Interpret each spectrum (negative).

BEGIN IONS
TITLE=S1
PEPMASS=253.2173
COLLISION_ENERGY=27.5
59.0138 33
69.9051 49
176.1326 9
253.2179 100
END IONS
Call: Tentative composition C16H29O2-.

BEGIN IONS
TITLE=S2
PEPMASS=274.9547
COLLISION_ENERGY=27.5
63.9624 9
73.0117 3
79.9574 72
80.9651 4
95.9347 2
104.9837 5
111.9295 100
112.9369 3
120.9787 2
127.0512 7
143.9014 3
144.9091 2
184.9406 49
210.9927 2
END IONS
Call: Likely inorganic or metal-containing ion.

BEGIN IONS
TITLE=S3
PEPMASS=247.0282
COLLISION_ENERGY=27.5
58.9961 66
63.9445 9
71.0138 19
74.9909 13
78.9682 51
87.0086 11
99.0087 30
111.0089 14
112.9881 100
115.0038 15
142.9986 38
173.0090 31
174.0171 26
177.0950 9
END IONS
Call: Tentative composition C9H11O6S-.
Assigned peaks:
- 174.0171: C6H6O6-•
- 173.0090: C6H5O6- loss of C3H6S
- 142.9986: C5H3O5- loss of C4H8OS
- 115.0038: C4H3O4- loss of C5H8O2S
- 112.9881: C4HO4- loss of C5H10O2S
- 111.0089: C5H3O3- loss of C4H8O3S
- 99.0087: C4H3O3- loss of C5H8O3S
- 87.0086: C3H3O3- loss of C6H8O3S
- 74.9909: C2H3OS- loss of C7H8O5
- 71.0138: C3H3O2- loss of C6H8O4S
- 58.9961: C2H3S- loss of C7H8O6

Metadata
Source given for the study: Allium macrostemon
Mass spectrometer: Q Exactive
Data set: Reference metabolome of Allium macrostemon, several tissues, redundant spectra removed
